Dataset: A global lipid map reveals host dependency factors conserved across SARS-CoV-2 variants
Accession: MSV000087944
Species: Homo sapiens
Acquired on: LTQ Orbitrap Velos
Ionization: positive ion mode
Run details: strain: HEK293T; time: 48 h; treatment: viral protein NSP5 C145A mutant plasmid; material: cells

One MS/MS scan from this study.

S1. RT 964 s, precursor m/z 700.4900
472.3805	0.01
495.4969	0.04
517.4819	0.26 C31H65O5+
639.9528	0.02
641.4178	1.00 C33H63NaO8P+ loss of C3H9N
642.1002	0.59
Ion formula probably C36H72NNaO8P+. Likely class: Glycerophospholipids. A better scan would help confirm this. Estimated probability 0.83.
